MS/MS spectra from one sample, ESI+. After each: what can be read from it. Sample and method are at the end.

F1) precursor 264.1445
86.0961|21 [C5H12N+] 87.0298|5 128.1071|5 [C7H14NO+] 131.0577|5 132.1021|22 [C6H14NO2+] 145.0716|6 182.1191|9 200.1280|43 [C10H18NO3+ (CH2O2 + H2O lost)] 201.1307|6 218.1404|22 228.1237|36 229.1281|6 246.1334|100 [C11H20NO5+ (H2O lost)] 247.1356|14
Annotation: Likely formula C11H21NO6 ([M+H]+, ion C11H22NO6+). A better scan would help confirm this. Estimated probability 0.72. Eluted at 36 s.

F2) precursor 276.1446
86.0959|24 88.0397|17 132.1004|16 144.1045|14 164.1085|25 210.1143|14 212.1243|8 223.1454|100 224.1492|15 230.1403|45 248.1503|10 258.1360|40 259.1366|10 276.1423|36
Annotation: Composition C12H22NO6+; not identified further. A better scan would help confirm this. Eluted at 36 s.

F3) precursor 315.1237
105.0332|24 [C7H5O+] 132.1022|4 149.0599|100 [C9H9O2+] 150.0621|8 250.1080|6 278.1001|5 296.1143|14
Annotation: Tentatively Diethylene glycol dibenzoate, O=C(OCCOCCOC(=O)c1ccccc1)c1ccccc1 (C18H18O5, [M+H]+). Estimated probability 0.59. Eluted at 36 s.
Structure candidates for C18H18O5 [M+H]+, most likely first: 59% Diethylene glycol dibenzoate, O=C(OCCOCCOC(=O)c1ccccc1)c1ccccc1; 7% 2,2'-[Oxybis(2,1-ethanediyloxy)]dibenzaldehyde, O=Cc1ccccc1OCCOCCOc1ccccc1C=O; 34% not listed

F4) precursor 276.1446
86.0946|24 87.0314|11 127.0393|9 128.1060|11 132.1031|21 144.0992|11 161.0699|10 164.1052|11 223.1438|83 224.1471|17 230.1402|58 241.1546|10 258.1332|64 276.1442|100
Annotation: Composition C12H22NO6+; not identified further. A better scan would help confirm this. Eluted at 37 s.

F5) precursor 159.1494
84.9592|3 86.0603|13 [C4H8NO+ (C4H11N lost)] 86.0964|55 [C5H12N+ (C3H7NO lost)] 87.0985|5 97.9684|11 105.0179|4 113.9678|13 118.9433|6 131.9729|3 141.9577|8 142.1227|41 [C8H16NO+ (NH3 lost)] 148.0558|4 148.9734|3 159.1488|100 [precursor]
Annotation: Tentatively C3:0 Cadaverine, CCC(=O)NCCCCCN (C8H18N2O, [M+H]+). Estimated probability 0.64. Eluted at 37 s.
Structure candidates for C8H18N2O [M+H]+, most likely first: 64% C3:0 Cadaverine, CCC(=O)NCCCCCN; 36% not listed

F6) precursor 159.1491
84.9587|9 86.0612|8 86.0966|44 [C5H12N+ (C3H7NO lost)] 87.1020|3 97.9686|10 113.9627|14 115.9769|4 118.9465|3 131.9790|3 141.0924|4 141.9633|4 142.1221|40 [C8H16NO+ (NH3 lost)] 149.9871|4 159.1485|100 [precursor]
Annotation: Likely formula C8H18N2O ([M+H]+, ion C8H19N2O+). A better scan would help confirm this. Estimated probability 0.75. Eluted at 38 s.
Structure candidates for C8H18N2O [M+H]+, most likely first: 7% C3:0 Cadaverine, CCC(=O)NCCCCCN; 4% 4-amino-N-butylbutanamide, CCCCNC(=O)CCCN; 3% CC(=O)CNCCCCCN (in silico); 86% not listed

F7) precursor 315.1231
105.0330|28 [C7H5O+ benzoyl] 149.0598|100 [C9H9O2+ from *CCOC(=O)c1ccccc1] 150.0627|10 250.1096|5 278.1035|5 296.1160|8
Annotation: Likely Diethylene glycol dibenzoate, O=C(OCCOCCOC(=O)c1ccccc1)c1ccccc1 (C18H18O5, [M+H]+). Estimated probability 0.81. Eluted at 39 s.
Structure candidates for C18H18O5 [M+H]+, most likely first: 81% Diethylene glycol dibenzoate, O=C(OCCOCCOC(=O)c1ccccc1)c1ccccc1; 19% not listed

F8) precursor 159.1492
84.9594|6 86.0608|2 [C4H8NO+ (C4H11N lost)] 86.0962|30 [C5H12N+ (C3H7NO lost)] 95.9736|2 97.9688|11 103.1225|4 [C5H15N2+ (C3H4O lost)] 113.9624|4 128.9484|3 136.9549|3 141.0954|6 141.9547|4 142.1227|28 [C8H16NO+ (NH3 lost)] 143.1287|3 159.1492|100 [precursor]
Annotation: Likely formula C8H18N2O ([M+H]+, ion C8H19N2O+). Estimated probability 0.81. Eluted at 40 s.
Structure candidates for C8H18N2O [M+H]+, most likely first: 8% C3:0 Cadaverine, CCC(=O)NCCCCCN; 4% 4-amino-N-butylbutanamide, CCCCNC(=O)CCCN; 4% CC(=O)CNCCCCCN (in silico); 84% not listed

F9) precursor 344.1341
86.0945|9 96.0430|9 105.0331|86 [C7H5O+] 119.0470|10 121.0646|10 [C8H9O+] 123.0449|16 163.0755|100 [C10H11O2+] 164.0789|13 165.0528|14 182.0809|10 [C9H12NO3+] 280.1164|19 [C14H18NO5+ (CH2O2 + H2O lost)] 308.1162|40 326.1241|75 327.1254|15
Annotation: [M+H]+ of C15H21NO8; a weak lead is N-Fructosyl tyrosine, O=C(O)C(Cc1ccc(O)cc1)NCC1(O)OC(CO)C(O)C1O or something close to it. Estimated probability 0.65. Eluted at 40 s.
Structure candidates for C15H21NO8 [M+H]+, most likely first: 17% N-(1-deoxy-fructopyranos-1-yl)-tyrosine betaine, O=C(O)C(Cc1ccc(O)cc1)NCC1(O)OCC(O)C(O)C1O; 9% N-Fructosyl tyrosine, O=C(O)C(Cc1ccc(O)cc1)NCC1(O)OC(CO)C(O)C1O; 74% not listed

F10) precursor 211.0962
85.0286|8 [C4H5O2+] 98.9748|6 104.8729|7 105.0334|87 [C7H5O+ benzoyl] 119.0482|6 [C8H7O+ (C3H8O3 lost)] 123.0837|8 125.0711|8 149.0592|100 [C9H9O2+ from *CCOC(=O)c1ccccc1] 149.1148|7 150.0341|6 150.0605|15 165.0117|7 188.9850|6 195.1414|6
Annotation: Likely 2-(2-Hydroxyethoxy)ethyl benzoate, O=C(OCCOCCO)c1ccccc1 (C11H14O4, [M+H]+). A better scan would help confirm this. Estimated probability 0.77. Eluted at 40 s.
Structure candidates for C11H14O4 [M+H]+, most likely first: 77% 2-(2-Hydroxyethoxy)ethyl benzoate, O=C(OCCOCCO)c1ccccc1; 23% not listed

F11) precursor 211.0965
77.0385|12 [C6H5+ phenyl] 78.0538|8 84.9618|11 95.0510|8 105.0331|79 [C7H5O+ benzoyl] 106.0364|9 126.9577|9 128.9832|7 137.9555|10 149.0598|100 [C9H9O2+ from *CCOC(=O)c1ccccc1] 150.0632|19 151.0142|9 183.8500|8 188.0747|9
Annotation: Likely 2-(2-Hydroxyethoxy)ethyl benzoate, O=C(OCCOCCO)c1ccccc1 (C11H14O4, [M+H]+). A better scan would help confirm this. Estimated probability 0.77. Eluted at 41 s.
Structure candidates for C11H14O4 [M+H]+, most likely first: 77% 2-(2-Hydroxyethoxy)ethyl benzoate, O=C(OCCOCCO)c1ccccc1; 23% not listed

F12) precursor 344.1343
105.0345|74 107.0473|12 119.0466|12 123.0439|29 [C7H7O2+] 124.0450|11 132.1040|10 136.0747|12 [C8H10NO+] 148.0748|33 [C9H10NO+] 163.0748|100 [C10H11O2+] 182.0824|18 260.0886|9 280.1182|39 [C14H18NO5+ (CH2O2 + H2O lost)] 308.1131|84 [C15H18NO6+ (2 H2O lost)] 326.1211|64
Annotation: [M+H]+ of C15H21NO8; a weak lead is N-Fructosyl tyrosine, O=C(O)C(Cc1ccc(O)cc1)NCC1(O)OC(CO)C(O)C1O or something close to it. Estimated probability 0.66. Eluted at 41 s.
Structure candidates for C15H21NO8 [M+H]+, most likely first: 17% N-(1-deoxy-fructopyranos-1-yl)-tyrosine betaine, O=C(O)C(Cc1ccc(O)cc1)NCC1(O)OCC(O)C(O)C1O; 9% N-Fructosyl tyrosine, O=C(O)C(Cc1ccc(O)cc1)NCC1(O)OC(CO)C(O)C1O; 74% not listed

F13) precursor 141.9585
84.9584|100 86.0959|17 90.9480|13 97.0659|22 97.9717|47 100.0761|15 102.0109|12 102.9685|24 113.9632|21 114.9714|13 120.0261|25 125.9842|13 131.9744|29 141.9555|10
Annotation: Likely inorganic or metal-containing ion. Estimated probability 0.80. Eluted at 41 s.

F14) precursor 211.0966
79.0565|6 89.0585|5 [C4H9O2+] 105.0333|80 [C7H5O+] 106.0369|7 120.0775|5 137.9705|7 148.8737|5 149.0361|5 149.0589|100 [C9H9O2+ (C2H6O2 lost)] 149.0926|11 163.9993|7 173.0170|5 181.0352|15 192.0702|5
Annotation: Likely formula C11H14O4 ([M+H]+, ion C11H15O4+). Estimated probability 0.78. Eluted at 42 s.
Structure candidates for C11H14O4 [M+H]+, most likely first: 29% 2-(2-Hydroxyethoxy)ethyl benzoate, O=C(OCCOCCO)c1ccccc1; 71% not listed

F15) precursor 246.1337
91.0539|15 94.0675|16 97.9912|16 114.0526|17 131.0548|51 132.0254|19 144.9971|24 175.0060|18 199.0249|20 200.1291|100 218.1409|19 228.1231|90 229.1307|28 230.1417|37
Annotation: Ion formula probably C11H20NO5+. Some main peaks are unassigned, so the spectrum may be mixed. Eluted at 42 s.

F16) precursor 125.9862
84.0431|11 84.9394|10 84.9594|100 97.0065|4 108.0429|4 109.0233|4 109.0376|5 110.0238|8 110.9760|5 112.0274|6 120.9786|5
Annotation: Likely inorganic or metal-containing ion. A better scan would help confirm this. Estimated probability 0.74. Eluted at 43 s.

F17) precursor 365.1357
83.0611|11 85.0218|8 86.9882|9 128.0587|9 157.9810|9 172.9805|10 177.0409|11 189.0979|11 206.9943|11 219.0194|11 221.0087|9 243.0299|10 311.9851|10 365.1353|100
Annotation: Ion formula probably C20H22NaO5+. A better scan would help confirm this. Eluted at 43 s.

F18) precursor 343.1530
97.1000|7 [C7H13+] 98.9760|8 99.9951|7 105.0338|72 [C7H5O+] 123.0444|15 [C7H7O2+] 127.8870|8 136.0782|8 140.0667|7 163.0742|100 [C10H11O2+] 215.0080|8 280.1128|12 295.0557|9 308.1147|13 326.1238|33
Annotation: [M+H]+ of C20H22O5; a weak lead is Di(propylene glycol) dibenzoate, CC(COCC(C)OC(=O)c1ccccc1)OC(=O)c1ccccc1 or something close to it. A better scan would help confirm this. Estimated probability 0.69. Eluted at 43 s.
Structure candidates for C20H22O5 [M+H]+, most likely first: 39% Di(propylene glycol) dibenzoate, CC(COCC(C)OC(=O)c1ccccc1)OC(=O)c1ccccc1; 11% 3-(3-benzoyloxypropoxy)propyl benzoate, O=C(OCCCOCCCOC(=O)c1ccccc1)c1ccccc1; 9% 2-(2-benzoyloxypropoxy)propyl benzoate, CC(COC(=O)c1ccccc1)OCC(C)OC(=O)c1ccccc1; 4% 3-(2-benzoyloxypropoxy)propyl benzoate, CC(COCCCOC(=O)c1ccccc1)OC(=O)c1ccccc1; 37% not listed

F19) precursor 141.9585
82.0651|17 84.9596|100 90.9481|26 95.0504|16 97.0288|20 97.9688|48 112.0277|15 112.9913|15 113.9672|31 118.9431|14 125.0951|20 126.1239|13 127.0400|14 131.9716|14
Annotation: Neutral losses: CO2 to 97.9688. No confident formula. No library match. Eluted at 44 s.

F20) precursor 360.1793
92.0581|6 105.0333|29 [C7H5O+] 107.0373|5 158.0227|4 163.0754|100 [C10H11O2+] 164.0796|13 199.0617|5 201.9825|5 209.0289|5 214.9286|6 257.0081|5 290.9960|4
Annotation: Composition C20H26NO5+; not identified further. A better scan would help confirm this. Estimated probability 0.94. Eluted at 44 s.

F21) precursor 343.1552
100.9898|4 105.0332|46 [C7H5O+] 148.0738|11 153.9307|5 163.0753|100 [C10H11O2+] 164.0811|10 165.0542|6 [C9H9O3+] 182.0832|6 194.0733|4 228.0201|4 311.2129|4 326.1280|15 339.0489|4
Annotation: [M+H]+ of C20H22O5; a weak lead is Di(propylene glycol) dibenzoate, CC(COCC(C)OC(=O)c1ccccc1)OC(=O)c1ccccc1 or something close to it. A better scan would help confirm this. Estimated probability 0.68. Eluted at 45 s.
Structure candidates for C20H22O5 [M+H]+, most likely first: 46% Di(propylene glycol) dibenzoate, CC(COCC(C)OC(=O)c1ccccc1)OC(=O)c1ccccc1; 7% 2-(2-benzoyloxypropoxy)propyl benzoate, CC(COC(=O)c1ccccc1)OCC(C)OC(=O)c1ccccc1; 5% 3-(3-benzoyloxypropoxy)propyl benzoate, O=C(OCCCOCCCOC(=O)c1ccccc1)c1ccccc1; 42% not listed

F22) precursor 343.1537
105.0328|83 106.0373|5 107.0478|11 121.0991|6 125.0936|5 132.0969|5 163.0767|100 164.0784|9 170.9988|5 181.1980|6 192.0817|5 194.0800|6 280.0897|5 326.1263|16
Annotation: Composition C20H23O5+; not identified further. A better scan would help confirm this. Eluted at 46 s.

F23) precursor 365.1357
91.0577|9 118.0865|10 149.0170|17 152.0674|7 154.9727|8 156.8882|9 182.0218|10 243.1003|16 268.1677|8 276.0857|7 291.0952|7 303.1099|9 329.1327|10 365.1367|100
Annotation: Ion formula probably C20H22NaO5+. A better scan would help confirm this. Eluted at 48 s.

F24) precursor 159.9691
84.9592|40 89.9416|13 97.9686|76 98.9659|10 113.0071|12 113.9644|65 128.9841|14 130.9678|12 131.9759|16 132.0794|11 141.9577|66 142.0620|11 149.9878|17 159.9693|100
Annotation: Likely inorganic or metal-containing ion. Estimated probability 0.65. Eluted at 48 s.

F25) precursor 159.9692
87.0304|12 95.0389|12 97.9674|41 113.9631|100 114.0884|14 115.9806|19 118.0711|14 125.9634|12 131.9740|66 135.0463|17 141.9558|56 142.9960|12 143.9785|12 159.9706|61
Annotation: Likely inorganic or metal-containing ion. Estimated probability 0.65. Eluted at 49 s.

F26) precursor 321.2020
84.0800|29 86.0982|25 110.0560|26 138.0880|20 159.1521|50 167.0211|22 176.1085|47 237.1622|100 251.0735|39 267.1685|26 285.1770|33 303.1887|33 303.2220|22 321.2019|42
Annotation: Composition C14H29N2O6+; not identified further. A better scan would help confirm this. Some main peaks are unassigned, so the spectrum may be mixed. Eluted at 50 s.

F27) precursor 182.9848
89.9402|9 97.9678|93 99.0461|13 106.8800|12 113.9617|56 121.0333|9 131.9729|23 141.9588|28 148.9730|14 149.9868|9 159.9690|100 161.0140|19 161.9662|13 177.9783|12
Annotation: Likely inorganic or metal-containing ion. Estimated probability 0.65. Eluted at 53 s.

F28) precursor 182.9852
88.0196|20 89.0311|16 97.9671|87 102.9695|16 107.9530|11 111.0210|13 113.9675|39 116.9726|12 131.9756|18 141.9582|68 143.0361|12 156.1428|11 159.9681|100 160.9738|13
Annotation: Likely inorganic or metal-containing ion. Estimated probability 0.65. Eluted at 54 s.

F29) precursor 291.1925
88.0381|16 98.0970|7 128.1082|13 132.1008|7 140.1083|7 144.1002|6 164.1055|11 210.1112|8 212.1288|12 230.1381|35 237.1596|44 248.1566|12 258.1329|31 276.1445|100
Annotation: Neutral losses: 3 H2O to 237.1596. No confident formula. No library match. Eluted at 55 s.

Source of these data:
Sample origin: Homo sapiens
Acquired on: maXis
Material: stool
Recent antibiotic use: <6 months
Extract: ethanol extraction
Title: CMI - UVA Fecal Metabolomics 10.11.2018
Repository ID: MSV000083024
